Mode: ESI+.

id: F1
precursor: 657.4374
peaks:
  - [583.3572, 4, "C35H51O7+ (C4H10O lost)"]
  - [528.3061, 8]
  - [527.3035, 20, "C31H43O7+"]
  - [489.2446, 6, "C27H37O8+"]
  - [472.2411, 7]
  - [471.2380, 24, "C27H35O7+"]
  - [434.1917, 4]
  - [433.1843, 20, "C23H29O8+"]
  - [416.1768, 7]
  - [415.1753, 32, "C23H27O7+"]
  - [379.2459, 5, "C22H35O5+"]
  - [324.1903, 17]
  - [323.1848, 100, "C18H27O5+"]
  - [268.1250, 15]
  - [267.1222, 92, "C14H19O5+"]
  - [260.1707, 6]
  - [259.1689, 42, "C17H23O2+"]
  - [219.1739, 8, "C15H23O+"]
  - [205.1197, 5]
  - [163.1103, 14, "C11H15O+"]
  - [161.0783, 5]
  - [149.0582, 7, "C9H9O2+"]
  - [107.0475, 4, "C7H7O+"]
Assignment: Tentatively CC(C)(C)c1cc(CCC(=O)OCC(CO)(CO)COC(=O)CCc2cc(C(C)(C)C)c(O)c(C(C)(C)C)c2)cc(C(C)(C)C)c1O (C39H60O8, [M+H]+). Confidence 0.65. RT = 8.2 min.
Chance of each structure for C39H60O8 [M+H]+: CC(C)(C)c1cc(CCC(=O)OCC(CO)(CO)COC(=O)CCc2cc(C(C)(C)C)c(O)c(C(C)(C)C)c2)cc(C(C)(C)C)c1O (65%); CC(C)(C)c1cc(CCC(=O)OCC(C)(COC(=O)CCc2cc(C(C)(C)C)c(O)c(C(C)(C)C)c2)C(O)O)cc(C(C)(C)C)c1O (7%); not listed (28%)

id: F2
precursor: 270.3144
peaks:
  - [270.3148, 100, "precursor"]
  - [256.2612, 5]
  - [254.2495, 7]
  - [187.2250, 7]
  - [186.2201, 32, "C12H28N+ (C6H12 lost)"]
  - [184.2086, 3]
  - [102.1268, 4, "C6H16N+"]
  - [100.0755, 4]
  - [84.9594, 3]
Assignment: Composition C18H40N+; not identified further. Likely class: Organonitrogen compounds. This scan alone may not settle the call. Confidence 0.97. RT = 12.2 min

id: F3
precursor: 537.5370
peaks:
  - [537.5324, 5, "precursor"]
  - [471.7998, 3]
  - [453.7810, 7]
  - [444.8061, 3]
  - [426.7977, 8]
  - [408.7841, 8]
  - [381.7991, 7]
  - [371.1621, 4]
  - [363.7898, 16]
  - [354.8149, 2]
  - [337.8085, 2]
  - [336.8058, 6]
  - [318.7869, 9]
  - [300.3069, 5]
  - [299.3054, 20, "C18H39N2O+"]
  - [283.2811, 26]
  - [282.2780, 100, "C18H36NO+"]
  - [281.2924, 23, "C18H37N2+"]
  - [273.7965, 3]
Assignment: Tentatively N-[2-(hexadecanoylamino)ethyl]hexadecanamide, CCCCCCCCCCCCCCCC(=O)NCCNC(=O)CCCCCCCCCCCCCCC or a related isomer (C34H68N2O2, [M+H]+). Likely class: Fatty Acyls. Confidence 0.66. RT = 11.4 min.
Chance of each structure for C34H68N2O2 [M+H]+: N-[2-(hexadecanoylamino)ethyl]hexadecanamide, CCCCCCCCCCCCCCCC(=O)NCCNC(=O)CCCCCCCCCCCCCCC (66%); not listed (34%)

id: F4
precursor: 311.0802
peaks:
  - [311.0795, 19, "precursor"]
  - [245.1020, 13, "C12H13N4O2+ (H2O2S lost)"]
  - [230.0786, 4]
  - [218.0221, 10]
  - [173.0572, 8, "C6H9N2O4+"]
  - [157.0786, 7]
  - [157.0129, 3]
  - [156.0757, 100, "C6H10N3O2+"]
  - [156.0104, 38]
  - [155.0668, 7]
  - [154.0600, 11, "C6H8N3O2+"]
  - [141.0526, 3]
  - [127.0492, 4, "C5H7N2O2+"]
  - [109.0461, 2]
  - [108.0435, 37, "C6H6NO+"]
  - [92.0489, 17, "C6H6N+"]
Assignment: [M+H]+ of C12H14N4O4S, probably Sulfadimethoxine, COc1cc(NS(=O)(=O)c2ccc(N)cc2)nc(OC)n1. Likely class: Benzene and substituted derivatives. Confidence 0.79. RT = 3.9 min.
Chance of each structure for C12H14N4O4S [M+H]+: Sulfadimethoxine, COc1cc(NS(=O)(=O)c2ccc(N)cc2)nc(OC)n1 (79%); sulphamoprine, COc1cc(OC)nc(NS(=O)(=O)c2ccc(N)cc2)n1 (9%); Sulfadoxine, COc1ncnc(NS(=O)(=O)c2ccc(N)cc2)c1OC (5%); not listed (7%)

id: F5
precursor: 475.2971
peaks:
  - [419.2321, 4]
  - [364.1768, 25]
  - [363.1711, 75, "C20H28O4P+"]
  - [309.1139, 2]
  - [308.1110, 17]
  - [307.1085, 85, "C16H20O4P+"]
  - [269.0533, 3]
  - [252.0497, 14]
  - [251.0457, 100, "C12H12O4P+"]
  - [175.0154, 2]
  - [147.1149, 3]
Assignment: Tentatively bis(2,4-ditert-butylphenyl) hydrogen phosphate, CC(C)(C)c1ccc(OP(=O)(O)Oc2ccc(C(C)(C)C)cc2C(C)(C)C)c(C(C)(C)C)c1 (C28H43O4P, [M+H]+). Likely class: Organic phosphoric acids and derivatives. Confidence 0.57. RT = 8.0 min.
Chance of each structure for C28H43O4P [M+H]+: bis(2,4-ditert-butylphenyl) hydrogen phosphate, CC(C)(C)c1ccc(OP(=O)(O)Oc2ccc(C(C)(C)C)cc2C(C)(C)C)c(C(C)(C)C)c1 (57%); not listed (43%)

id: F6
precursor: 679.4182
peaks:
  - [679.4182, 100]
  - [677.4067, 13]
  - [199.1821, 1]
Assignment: Ion formula probably C39H60NaO8+. This scan alone may not settle the call. RT = 8.2 min

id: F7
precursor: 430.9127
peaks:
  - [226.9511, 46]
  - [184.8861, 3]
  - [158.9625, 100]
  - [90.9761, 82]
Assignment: Reads as inorganic or metal-containing ion. Confidence 0.80. RT = 12.1 min

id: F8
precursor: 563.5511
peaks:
  - [283.2807, 21]
  - [282.2783, 100, "C18H36NO+"]
  - [266.2558, 5]
  - [265.2512, 26, "C18H33O+"]
  - [248.2441, 7]
  - [247.2410, 26]
  - [198.1843, 4]
  - [191.1789, 4]
  - [184.1686, 4]
  - [177.1623, 4, "C13H21+"]
  - [170.1521, 5]
  - [167.1423, 3]
  - [163.1466, 6, "C12H19+"]
  - [156.1376, 4]
  - [153.1265, 3]
  - [149.1313, 10, "C11H17+"]
  - [142.1209, 4]
  - [139.1105, 4, "C9H15O+"]
  - [137.1315, 3]
  - [135.1163, 12, "C10H15+"]
  - [128.1057, 7, "C7H14NO+"]
  - [125.1323, 3]
  - [125.0949, 5, "C8H13O+"]
  - [123.1160, 5, "C9H15+"]
  - [121.0996, 8, "C9H13+"]
  - [114.0906, 10, "C6H12NO+"]
  - [111.1156, 9, "C8H15+"]
  - [111.0791, 7, "C7H11O+"]
  - [109.1006, 6, "C8H13+"]
  - [107.0850, 3]
  - [100.0745, 5, "C5H10NO+"]
  - [97.1004, 11, "C7H13+"]
  - [97.0638, 4]
  - [95.0847, 6, "C7H11+"]
  - [83.0852, 10, "C6H11+"]
  - [81.0692, 4]
Assignment: Likely the lipid FA 18:1 amide (C18H35NO, [2M+H]+). Another ion of the same compound would help confirm this. Confidence 0.72. RT = 8.0 min

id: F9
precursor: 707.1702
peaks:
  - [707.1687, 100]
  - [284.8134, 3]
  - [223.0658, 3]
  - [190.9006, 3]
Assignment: Reads as siloxane background ion. This scan alone may not settle the call. Confidence 0.93. RT = 9.6 min

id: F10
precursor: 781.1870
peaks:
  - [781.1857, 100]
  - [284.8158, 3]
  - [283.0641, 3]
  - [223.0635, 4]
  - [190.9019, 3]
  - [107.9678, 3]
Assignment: Reads as siloxane background ion. This scan alone may not settle the call. Confidence 0.93. RT = 10.0 min

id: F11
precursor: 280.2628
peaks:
  - [280.2615, 11, "precursor"]
  - [263.2352, 26, "C18H31O+ (NH3 lost)"]
  - [245.2265, 13, "C18H29+ (H2O + NH3 lost)"]
  - [189.1642, 9]
  - [175.1464, 18]
  - [165.1622, 9, "C12H21+"]
  - [163.1455, 15]
  - [161.1317, 28]
  - [151.1484, 9, "C11H19+"]
  - [149.1307, 22]
  - [147.1155, 30, "C11H15+"]
  - [142.1239, 10, "C8H16NO+"]
  - [137.1320, 24, "C10H17+"]
  - [135.1162, 32, "C10H15+"]
  - [133.0992, 31]
  - [128.1059, 10, "C7H14NO+"]
  - [125.0952, 10, "C8H13O+"]
  - [123.1158, 40, "C9H15+"]
  - [121.1000, 32, "C9H13+"]
  - [119.0847, 18, "C9H11+"]
  - [114.0901, 14, "C6H12NO+"]
  - [111.0785, 18]
  - [109.1001, 65, "C8H13+"]
  - [107.0844, 30, "C8H11+"]
  - [105.0695, 18, "C8H9+"]
  - [100.0746, 23, "C5H10NO+"]
  - [97.1000, 36, "C7H13+"]
  - [97.0634, 22, "C6H9O+"]
  - [95.0846, 100, "C7H11+"]
  - [93.0690, 31, "C7H9+"]
  - [91.0538, 19, "C7H7+"]
  - [83.0852, 42, "C6H11+"]
  - [81.0696, 56, "C6H9+"]
  - [79.0536, 13, "C6H7+"]
  - [69.0696, 17, "C5H9+"]
  - [67.0540, 21, "C5H7+"]
Assignment: A weak lead: FA 18:2 amide, C18H33NO, [M+H]+. Confidence 0.65. RT = 7.6 min

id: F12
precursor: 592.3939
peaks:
  - [592.3934, 100, "precursor"]
  - [406.2778, 9]
  - [405.2699, 25, "C21H38N2NaO4+"]
  - [391.2428, 3]
  - [377.2429, 7]
  - [337.1036, 4, "C13H18N2NaO7+"]
Assignment: Ion formula probably C30H55N3NaO7+. Another ion of the same compound would help confirm this. Confidence 0.74. RT = 4.9 min

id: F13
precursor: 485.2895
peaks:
  - [171.0984, 12]
  - [153.0887, 11]
  - [150.0988, 9]
  - [149.0949, 38, "C10H13O+"]
  - [147.0757, 7]
  - [144.9900, 4]
  - [134.1036, 22]
  - [133.1004, 100, "C10H13+"]
  - [133.0739, 4]
  - [128.0756, 4]
  - [127.0729, 12]
  - [125.0958, 3]
  - [111.0787, 9, "C7H11O+"]
  - [105.0688, 11, "C8H9+"]
  - [104.0612, 3]
  - [91.0535, 17, "C7H7+ benzyl/tropylium"]
  - [85.0616, 3]
  - [69.0699, 3]
Assignment: [M+H]+ of C29H40O6, probably CCCc1ccc(C2OC(C(O)CO)C3OC(c4ccc(CCC)cc4)OC(CCC)C3O2)cc1. Likely class: Benzene and substituted derivatives. Confidence 0.73. RT = 7.7 min.
Chance of each structure for C29H40O6 [M+H]+: CCCc1ccc(C2OC(C(O)CO)C3OC(c4ccc(CCC)cc4)OC(CCC)C3O2)cc1 (73%); not listed (27%)

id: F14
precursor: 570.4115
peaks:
  - [384.2901, 3]
  - [383.2912, 12, "C21H39N2O4+"]
  - [366.2830, 3]
  - [365.2769, 11]
  - [348.2517, 3]
  - [347.2655, 3]
  - [342.2475, 4]
  - [341.2424, 14, "C18H33N2O4+"]
  - [324.2308, 4]
  - [323.2317, 12, "C18H31N2O3+"]
  - [320.2587, 2]
  - [306.2048, 2]
  - [305.2212, 4]
  - [212.1641, 4, "C12H22NO2+"]
  - [210.1824, 2]
  - [185.1674, 2]
  - [172.1497, 10]
  - [171.1481, 100, "C9H19N2O+"]
  - [155.1247, 7]
  - [154.1220, 88, "C9H16NO+"]
  - [153.1364, 2]
  - [109.1007, 2]
Assignment: Ion formula probably C30H56N3O7+. Confidence 0.75. RT = 4.9 min

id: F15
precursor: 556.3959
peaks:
  - [542.4409, 6]
  - [370.2802, 11]
  - [369.2755, 37, "C20H37N2O4+"]
  - [355.2577, 6, "C19H35N2O4+"]
  - [352.2541, 15]
  - [351.2643, 18, "C20H35N2O3+"]
  - [337.2528, 6, "C19H33N2O3+"]
  - [334.2336, 7, "C15H32N3O5+"]
  - [333.2535, 11, "C20H33N2O2+"]
  - [319.2385, 5, "C19H31N2O2+"]
  - [200.1824, 20]
  - [199.1799, 98, "C11H23N2O+"]
  - [185.1640, 20, "C10H21N2O+"]
  - [183.1563, 18]
  - [182.1528, 100, "C11H20NO+"]
  - [181.1691, 15, "C11H21N2+"]
  - [172.1321, 9, "C9H18NO2+"]
  - [171.1489, 18, "C9H19N2O+"]
  - [170.1163, 5, "C9H16NO2+"]
  - [169.1446, 8]
  - [168.1364, 38]
  - [154.1218, 20, "C9H16NO+"]
  - [152.1061, 4, "C9H14NO+"]
  - [124.1141, 4, "C8H14N+"]
  - [107.0835, 6, "C3H11N2O2+"]
Assignment: C29H54N3O7+; most likely C29H53N3O7 as [M+H]+. No structure assigned. This scan alone may not settle the call. Confidence 0.76. RT = 4.7 min

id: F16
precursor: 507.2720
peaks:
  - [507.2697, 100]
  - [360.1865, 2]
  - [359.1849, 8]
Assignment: Tentatively CCCc1ccc(C2OC(C(O)CO)C3OC(c4ccc(CCC)cc4)OC(CCC)C3O2)cc1 (C29H40O6, [M+Na]+). Another ion of the same compound would help confirm this. Confidence 0.60. RT = 7.9 min

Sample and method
Mass spectrometer: maXis
Run type: blank
Method: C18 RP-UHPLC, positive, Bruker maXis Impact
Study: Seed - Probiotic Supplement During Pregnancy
Tags: vaginal swabs, rectal swabs, urine, probiotic, pregnant
MassIVE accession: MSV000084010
